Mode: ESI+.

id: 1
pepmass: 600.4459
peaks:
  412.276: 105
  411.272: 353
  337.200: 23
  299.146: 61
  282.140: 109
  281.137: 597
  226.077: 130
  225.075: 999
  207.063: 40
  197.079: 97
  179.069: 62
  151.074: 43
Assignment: Best ion formula, uncertain: C33H62NO8+. Eluted at 854 s.
Peaks: 151.074 = C9H11O2+; 179.069 = C10H11O3+; 197.079 = C10H13O4+; 225.075 = C11H13O5+; 281.137 = C15H21O5+; 411.272 = C23H39O6+

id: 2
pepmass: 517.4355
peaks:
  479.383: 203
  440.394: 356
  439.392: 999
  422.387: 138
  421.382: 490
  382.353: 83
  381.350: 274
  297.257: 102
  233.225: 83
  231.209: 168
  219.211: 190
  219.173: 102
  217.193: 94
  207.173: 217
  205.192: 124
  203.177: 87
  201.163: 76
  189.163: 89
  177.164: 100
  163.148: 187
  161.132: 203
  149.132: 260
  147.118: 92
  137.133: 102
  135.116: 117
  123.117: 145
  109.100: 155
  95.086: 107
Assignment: Best ion formula, uncertain: C32H57N2O3+. This ion alone may not settle the call. Eluted at 824 s.
Peaks: 95.086 = C7H11+; 109.100 = C8H13+; 123.117 = C9H15+; 135.116 = C10H15+; 137.133 = C10H17+; 147.118 = C11H15+; 149.132 = C11H17+; 161.132 = C12H17+; 163.148 = C12H19+; 177.164 = C13H21+; 189.163 = C14H21+; 201.163 = C15H21+; 207.173 = C14H23O+; 219.173 = C15H23O+; 219.211 = C16H27+; 233.225 = C17H29+; 297.257 = C22H33+

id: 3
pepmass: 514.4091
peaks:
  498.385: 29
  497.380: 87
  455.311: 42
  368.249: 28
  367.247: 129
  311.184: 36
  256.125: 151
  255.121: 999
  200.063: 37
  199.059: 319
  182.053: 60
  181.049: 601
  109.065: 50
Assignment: C29H56NO6+; most likely C29H52O6 as [M+NH4]+. No structure assigned. Eluted at 878 s.
Peaks: 109.065 = C7H9O+; 181.049 = C9H9O4+; 199.059 = C9H11O5+; 255.121 = C13H19O5+; 497.380 = C29H53O6+ loss of NH3

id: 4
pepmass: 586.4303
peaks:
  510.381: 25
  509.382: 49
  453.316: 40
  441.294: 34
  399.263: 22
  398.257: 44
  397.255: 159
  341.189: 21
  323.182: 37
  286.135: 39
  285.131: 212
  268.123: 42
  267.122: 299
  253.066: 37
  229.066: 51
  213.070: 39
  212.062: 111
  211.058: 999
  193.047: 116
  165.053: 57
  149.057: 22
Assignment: Best ion formula, uncertain: C32H60NO8+. Eluted at 850 s.
Peaks: 165.053 = C9H9O3+; 193.047 = C10H9O4+; 211.058 = C10H11O5+; 267.122 = C14H19O5+; 285.131 = C14H21O6+; 397.255 = C22H37O6+; 453.316 = C26H45O6+; 509.382 = C30H53O6+ loss of C2H7NO2

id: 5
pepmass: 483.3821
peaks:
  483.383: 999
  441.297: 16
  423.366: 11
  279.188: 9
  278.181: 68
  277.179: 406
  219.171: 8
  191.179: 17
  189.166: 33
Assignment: C32H51O3+; most likely C32H50O3 as [M+H]+. No structure assigned. Likely class: Prenol lipids. A better scan would help confirm this. Eluted at 844 s.
Peaks: 189.166 = C14H21+; 191.179 = C14H23+; 277.179 = C17H25O3+; 483.383 = C32H51O3+ precursor

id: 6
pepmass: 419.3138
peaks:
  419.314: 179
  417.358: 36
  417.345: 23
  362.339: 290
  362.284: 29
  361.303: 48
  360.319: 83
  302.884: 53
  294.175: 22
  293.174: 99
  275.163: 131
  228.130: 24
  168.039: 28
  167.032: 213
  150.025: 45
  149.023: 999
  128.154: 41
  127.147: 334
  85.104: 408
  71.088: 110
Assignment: Tentatively Diisononyl phthalate, CC(C)CCCCCCOC(=O)c1ccccc1C(=O)OCCCCCCC(C)C or a related isomer (C26H42O4, [M+H]+). Likely class: Benzene and substituted derivatives. A better scan would help confirm this. Eluted at 832 s.
Peaks: 127.147 = C9H19+; 149.023 = C8H5O3+; 167.032 = C8H7O4+; 275.163 = C17H23O3+; 293.174 = C17H25O4+; 419.314 = C26H43O4+ precursor
Structure candidates for C26H42O4 [M+H]+, most likely first: Diisononyl phthalate, CC(C)CCCCCCOC(=O)c1ccccc1C(=O)OCCCCCCC(C)C: 0.32; Bis(3,5,5-trimethylhexyl) phthalate, CC(CCOC(=O)c1ccccc1C(=O)OCCC(C)CC(C)(C)C)CC(C)(C)C: 0.11; bis(3,3-dimethylheptan-2-yl) benzene-1,2-dicarboxylate, CCCCC(C)(C)C(C)OC(=O)c1ccccc1C(=O)OC(C)C(C)(C)CCCC: 0.06; bis(4,5,5-trimethylhexyl) benzene-1,2-dicarboxylate, CC(CCCOC(=O)c1ccccc1C(=O)OCCCC(C)C(C)(C)C)C(C)(C)C: 0.03; bis(4,6-dimethylheptyl) benzene-1,2-dicarboxylate, CC(C)CC(C)CCCOC(=O)c1ccccc1C(=O)OCCCC(C)CC(C)C: 0.03; other: 0.45

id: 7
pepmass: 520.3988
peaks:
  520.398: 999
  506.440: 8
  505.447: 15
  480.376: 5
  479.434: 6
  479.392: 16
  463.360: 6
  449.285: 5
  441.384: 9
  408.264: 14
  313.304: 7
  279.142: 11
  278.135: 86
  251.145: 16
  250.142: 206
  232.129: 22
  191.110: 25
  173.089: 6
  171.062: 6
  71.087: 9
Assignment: Composition C31H54NO5+; not identified further. A better scan would help confirm this. Eluted at 831 s.
Peaks: 71.087 = C5H11+; 250.142 = C14H20NO3+; 278.135 = C15H20NO4+; 520.398 = C31H54NO5+ precursor

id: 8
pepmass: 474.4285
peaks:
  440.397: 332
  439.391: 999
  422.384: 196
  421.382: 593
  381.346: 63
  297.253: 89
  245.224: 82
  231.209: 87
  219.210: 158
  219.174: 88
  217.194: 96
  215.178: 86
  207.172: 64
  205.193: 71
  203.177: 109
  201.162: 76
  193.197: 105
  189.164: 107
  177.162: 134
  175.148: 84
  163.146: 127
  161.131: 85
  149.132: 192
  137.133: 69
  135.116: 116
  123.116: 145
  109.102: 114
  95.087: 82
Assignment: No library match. Formula candidates: C31H56NO2+ (91% of fragment height). The first would be C31H55NO2 as [M+H]+. Under C31H56NO2+: fragments: 439.391 C31H51O+, 421.382 C31H49+, 245.224 C18H29+, 231.209 C17H27+, 219.210 C16H27+, 219.174 C15H23O+, 217.194 C16H25+, 215.178 C16H23+, 207.172 C14H23O+, 205.193 C15H25+, 203.177 C15H23+, 201.162 C15H21+, 193.197 C14H25+, 189.164 C14H21+, 177.162 C13H21+, 175.148 C13H19+, 163.146 C12H19+, 161.131 C12H17+, 149.132 C11H17+, 137.133 C10H17+, 135.116 C10H15+, 123.116 C9H15+, 109.102 C8H13+, 95.087 C7H11+. Neutral losses: H2O + NH3 to 439.391. Eluted at 823 s.

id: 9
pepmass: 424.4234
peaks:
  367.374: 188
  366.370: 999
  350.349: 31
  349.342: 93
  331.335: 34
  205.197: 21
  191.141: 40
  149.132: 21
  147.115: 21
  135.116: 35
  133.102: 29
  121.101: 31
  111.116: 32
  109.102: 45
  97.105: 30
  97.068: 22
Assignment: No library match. Formula candidates: C26H54N3O+ (68% of fragment height). Eluted at 849 s.

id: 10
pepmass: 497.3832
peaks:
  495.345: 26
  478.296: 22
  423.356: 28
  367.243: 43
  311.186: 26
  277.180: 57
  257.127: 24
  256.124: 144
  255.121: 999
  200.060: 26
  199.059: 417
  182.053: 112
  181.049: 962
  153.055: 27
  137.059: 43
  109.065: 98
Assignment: C29H53O6+; most likely C29H52O6 as [M+H]+. No structure assigned. Eluted at 881 s.
Peaks: 109.065 = C7H9O+; 137.059 = C8H9O2+; 181.049 = C9H9O4+; 199.059 = C9H11O5+; 255.121 = C13H19O5+; 367.243 = C21H35O5+

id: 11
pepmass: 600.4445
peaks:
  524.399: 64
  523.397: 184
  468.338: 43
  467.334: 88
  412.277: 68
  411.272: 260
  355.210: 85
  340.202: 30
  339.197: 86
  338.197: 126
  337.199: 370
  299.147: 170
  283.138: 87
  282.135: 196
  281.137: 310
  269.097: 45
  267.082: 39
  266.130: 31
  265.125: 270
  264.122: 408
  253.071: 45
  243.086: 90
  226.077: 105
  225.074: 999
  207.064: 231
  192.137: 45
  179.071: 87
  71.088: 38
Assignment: Best ion formula, uncertain: C33H62NO8+. Eluted at 878 s.
Peaks: 179.071 = C10H11O3+; 192.137 = C12H18NO+; 207.064 = C11H11O4+; 225.074 = C11H13O5+; 243.086 = C11H15O6+; 253.071 = C12H13O6+; 264.122 = C14H18NO4+; 281.137 = C15H21O5+; 282.135 = C14H20NO5+; 299.147 = C15H23O6+; 339.197 = C15H31O8+; 355.210 = C19H31O6+; 411.272 = C23H39O6+; 467.334 = C27H47O6+; 523.397 = C31H55O6+ loss of C2H7NO2

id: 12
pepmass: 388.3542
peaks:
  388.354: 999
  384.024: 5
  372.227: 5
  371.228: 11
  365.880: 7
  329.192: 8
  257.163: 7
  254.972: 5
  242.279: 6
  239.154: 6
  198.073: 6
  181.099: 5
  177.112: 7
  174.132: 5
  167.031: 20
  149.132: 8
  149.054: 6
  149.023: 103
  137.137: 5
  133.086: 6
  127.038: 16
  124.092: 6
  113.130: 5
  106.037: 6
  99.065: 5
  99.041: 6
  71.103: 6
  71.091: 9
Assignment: Best ion formula, uncertain: C24H47NNaO+. This ion alone may not settle the call. Eluted at 845 s.

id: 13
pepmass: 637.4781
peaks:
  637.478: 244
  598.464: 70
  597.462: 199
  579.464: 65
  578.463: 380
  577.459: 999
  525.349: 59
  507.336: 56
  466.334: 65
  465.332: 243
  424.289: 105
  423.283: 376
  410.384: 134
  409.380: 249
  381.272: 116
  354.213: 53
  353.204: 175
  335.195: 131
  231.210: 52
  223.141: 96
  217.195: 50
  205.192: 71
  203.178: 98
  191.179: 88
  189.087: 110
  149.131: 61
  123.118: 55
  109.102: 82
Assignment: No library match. No confident formula. Neutral losses: C2H4O2 to 577.459. Low-mass fragments fit 123.118 C9H15+, 109.102 C8H13+. Eluted at 808 s.

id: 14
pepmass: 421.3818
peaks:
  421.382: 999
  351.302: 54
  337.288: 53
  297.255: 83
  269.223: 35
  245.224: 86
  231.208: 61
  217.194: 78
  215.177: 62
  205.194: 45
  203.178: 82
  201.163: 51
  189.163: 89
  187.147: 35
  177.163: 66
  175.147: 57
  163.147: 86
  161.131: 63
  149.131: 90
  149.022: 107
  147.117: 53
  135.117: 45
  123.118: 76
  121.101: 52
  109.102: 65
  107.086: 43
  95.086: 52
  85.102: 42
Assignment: Composition C31H49+; not identified further. Eluted at 825 s.
Peaks: 85.102 = C6H13+; 95.086 = C7H11+; 107.086 = C8H11+; 109.102 = C8H13+; 121.101 = C9H13+; 123.118 = C9H15+; 135.117 = C10H15+; 147.117 = C11H15+; 149.131 = C11H17+; 161.131 = C12H17+; 163.147 = C12H19+; 175.147 = C13H19+; 177.163 = C13H21+; 187.147 = C14H19+; 189.163 = C14H21+; 201.163 = C15H21+; 203.178 = C15H23+; 205.194 = C15H25+; 215.177 = C16H23+; 217.194 = C16H25+; 231.208 = C17H27+; 245.224 = C18H29+; 269.223 = C20H29+; 297.255 = C22H33+; 337.288 = C25H37+ loss of C6H12; 351.302 = C26H39+ loss of C5H10; 421.382 = C31H49+ precursor

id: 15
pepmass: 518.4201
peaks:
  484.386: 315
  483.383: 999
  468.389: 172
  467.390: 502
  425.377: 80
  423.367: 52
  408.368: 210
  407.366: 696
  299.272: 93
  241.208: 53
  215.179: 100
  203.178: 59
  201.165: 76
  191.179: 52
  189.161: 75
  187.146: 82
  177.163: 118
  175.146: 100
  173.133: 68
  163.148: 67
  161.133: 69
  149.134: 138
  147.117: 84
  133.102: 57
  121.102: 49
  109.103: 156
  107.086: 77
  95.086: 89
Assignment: C32H56NO4+; most likely C32H52O4 as [M+NH4]+. No structure assigned. Eluted at 807 s.
Peaks: 95.086 = C7H11+; 107.086 = C8H11+; 109.103 = C8H13+; 121.102 = C9H13+; 133.102 = C10H13+; 147.117 = C11H15+; 149.134 = C11H17+; 161.133 = C12H17+; 163.148 = C12H19+; 173.133 = C13H17+; 177.163 = C13H21+; 189.161 = C14H21+; 191.179 = C14H23+; 201.165 = C15H21+; 203.178 = C15H23+; 215.179 = C16H23+; 299.272 = C22H35+; 407.366 = C30H47+; 425.377 = C30H49O+ loss of C2H7NO3; 483.383 = C32H51O3+ loss of H2O + NH3

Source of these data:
Source: Euphorbia segetalis
MS platform: Maxis II q-TOF
Preparation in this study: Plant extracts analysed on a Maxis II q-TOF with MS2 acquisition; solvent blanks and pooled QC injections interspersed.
Material: stem
Title: Various plant parts
MassIVE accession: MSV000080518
